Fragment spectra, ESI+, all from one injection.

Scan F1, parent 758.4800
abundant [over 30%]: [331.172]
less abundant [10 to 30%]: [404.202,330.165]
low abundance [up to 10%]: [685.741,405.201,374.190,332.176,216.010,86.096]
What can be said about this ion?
Tentative formulas, best first: C38H68N3O12+, score 0.08. Eluted at 7.3 min.

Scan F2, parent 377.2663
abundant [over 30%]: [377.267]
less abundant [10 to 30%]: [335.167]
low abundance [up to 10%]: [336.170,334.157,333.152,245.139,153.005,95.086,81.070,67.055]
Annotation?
Composition C21H38NaO4+; not identified further. Another ion of the same compound would help confirm this. Eluted at 7.2 min.

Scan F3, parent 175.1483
abundant [over 30%]: [175.148 [precursor],151.940]
less abundant [10 to 30%]: [133.930,133.101 [C10H13+ (C3H6 lost)],119.086 [C9H11+ (C4H8 lost)],95.086 [C7H11+ (C6H8 lost)],93.070 [C7H9+ (C6H10 lost)],91.054 [C7H7+ (C6H12 lost)],81.070 [C6H9+ (C7H10 lost)]]
low abundance [up to 10%]: [147.117 [C11H15+ (C2H4 lost)]]
What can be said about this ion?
Composition C13H19+; not identified further. Eluted at 7.4 min.

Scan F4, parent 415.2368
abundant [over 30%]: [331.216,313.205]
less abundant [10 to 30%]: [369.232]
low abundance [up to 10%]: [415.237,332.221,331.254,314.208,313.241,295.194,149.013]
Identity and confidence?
Mass differences fit CH2O2 to 369.232. Tentative formulas, best first: C19H35N4O4S+, score 0.20. Eluted at 7.5 min.

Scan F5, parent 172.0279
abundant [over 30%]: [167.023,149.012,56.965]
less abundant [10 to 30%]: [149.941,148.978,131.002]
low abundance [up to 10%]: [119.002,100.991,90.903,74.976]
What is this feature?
Likely calcium adduct ion: CaC6H9N2Na+. Eluted at 7.4 min.

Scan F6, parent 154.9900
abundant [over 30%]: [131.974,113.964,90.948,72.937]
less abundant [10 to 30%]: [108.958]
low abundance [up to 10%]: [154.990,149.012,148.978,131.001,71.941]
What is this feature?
Likely inorganic or metal-containing ion. Eluted at 7.4 min.

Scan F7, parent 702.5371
abundant [over 30%]: [133.086 [C6H13O3+],89.060 [C4H9O2+]]
less abundant [10 to 30%]: [177.113 [C8H17O4+]]
low abundance [up to 10%]: [597.682,564.933,503.307 [C22H47O12+],352.923,110.071,87.044 [C4H7O2+],86.097]
What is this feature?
Best ion formula, uncertain: C35H76NO12+. Eluted at 7.2 min.
Ranked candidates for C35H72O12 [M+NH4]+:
- CCCCCCCCCCCCCOCCOCCOCCOCCOCCOCCOCCOCCOCCOCCOCCO (41%)
- something else (59%)

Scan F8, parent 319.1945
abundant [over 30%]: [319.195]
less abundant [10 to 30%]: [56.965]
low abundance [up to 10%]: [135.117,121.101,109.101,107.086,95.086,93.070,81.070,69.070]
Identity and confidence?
By mass alone: 135.117 C10H15+, 121.101 C9H13+, 109.101 C8H13+, 107.086 C8H11+, 95.086 C7H11+, 93.070 C7H9+, 81.070 C6H9+, 69.070 C5H9+. Eluted at 7.3 min.

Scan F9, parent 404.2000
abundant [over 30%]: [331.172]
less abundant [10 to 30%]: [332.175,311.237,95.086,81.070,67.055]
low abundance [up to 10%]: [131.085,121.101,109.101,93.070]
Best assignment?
By mass alone: 131.085 C10H11+, 121.101 C9H13+, 109.101 C8H13+, 95.086 C7H11+, 93.070 C7H9+, 81.070 C6H9+, 67.055 C5H7+. Tentative formulas, best first: C21H30N3O3S+, score 0.35. Eluted at 7.4 min.

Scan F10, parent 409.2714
abundant [over 30%]: [335.167,169.026 [C4H10O5P+],113.000 [CH6O4P+]]
less abundant [10 to 30%]: [336.170,333.151,97.101 [C7H13+],83.086 [C6H11+],69.070 [C5H9+]]
low abundance [up to 10%]: [57.070 [C4H9+],57.034 [C3H5O+]]
Identity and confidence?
Ion C20H42O6P+, likely [M+H]+ of C20H41O6P; structure open. This scan alone may not settle the call. Eluted at 7.5 min.
Ranked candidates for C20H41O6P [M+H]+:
- CCCCCCCCCCCCCCCC1OCC(COP(=O)(O)OC)O1 (in silico) (15%)
- something else (85%)

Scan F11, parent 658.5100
abundant [over 30%]: [133.086 [C6H13O3+],89.060 [C4H9O2+]]
less abundant [10 to 30%]: [177.113 [C8H17O4+]]
low abundance [up to 10%]: [647.180,459.280 [C20H43O11+],131.070 [C6H11O3+],125.987,87.044 [C4H7O2+],86.096,57.070]
Which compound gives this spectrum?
Ion C33H72NO11+, likely [M+NH4]+ of C33H68O11; structure open. Eluted at 7.3 min.
Ranked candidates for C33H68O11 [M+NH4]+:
- C13-Alcohol-10-ethoxylate, CCCCCCCCCCCCCOCCOCCOCCOCCOCCOCCOCCOCCOCCOCCO (23%)
- CCCCCCCCCCCC(C)OCCOCCOCCOCCOCCOCCOCCOCCOCCOCCO (20%)
- CC(C)CCCCCCCCCCOCCOCCOCCOCCOCCOCCOCCOCCOCCOCCO (5%)
- something else (52%)

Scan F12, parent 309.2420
abundant [over 30%]: [277.216 [C18H29O2+ (CH4O lost)],151.112 [C10H15O+],95.086 [C7H11+],93.070 [C7H9+],81.070 [C6H9+],67.055 [C5H7+]]
less abundant [10 to 30%]: [133.101 [C10H13+],107.086 [C8H11+],95.049 [C6H7O+],79.054 [C6H7+]]
Which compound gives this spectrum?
Probably FA 18:3;O methyl ester, C19H32O3, as [M+H]+. Eluted at 7.4 min.

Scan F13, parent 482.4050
abundant [over 30%]: [283.175 [C12H27O7+],133.086,89.060]
less abundant [10 to 30%]: [177.112,104.107]
low abundance [up to 10%]: [341.306,239.150,195.124,57.070]
What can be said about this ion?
Ion C25H56NO7+, likely [M+NH4]+ of C25H52O7; structure open. Eluted at 7.3 min.
Ranked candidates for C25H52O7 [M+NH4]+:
- CCCCCCCCCCCCCOCCOCCOCCOCCOCCOCCO (27%)
- CCCCCCCCCCCC(C)OCCOCCOCCOCCOCCOCCO (in silico) (8%)
- something else (65%)

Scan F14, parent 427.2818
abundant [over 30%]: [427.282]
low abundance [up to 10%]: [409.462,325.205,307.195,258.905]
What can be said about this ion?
Composition C25H40NaO4+; not identified further. Another ion of the same compound would help confirm this. Eluted at 7.5 min.

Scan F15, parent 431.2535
abundant [over 30%]: [431.254 [precursor],165.091 [C10H13O2+]]
less abundant [10 to 30%]: [191.008,169.026,151.075 [C9H11O2+]]
low abundance [up to 10%]: [337.272,113.000,111.117 [C8H15+],83.086 [C6H11+],69.070 [C5H9+]]
Best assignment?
Best ion formula, uncertain: C24H35N2O5+. This scan alone may not settle the call. Eluted at 7.4 min.

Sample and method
Sample origin: Mus musculus
Acquired on: Q Exactive
Preparation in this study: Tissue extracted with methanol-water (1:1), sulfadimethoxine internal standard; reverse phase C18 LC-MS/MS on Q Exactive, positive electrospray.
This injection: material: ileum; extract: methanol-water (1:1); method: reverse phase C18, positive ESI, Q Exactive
Project: ABX 3D Mouse Plates 1-16
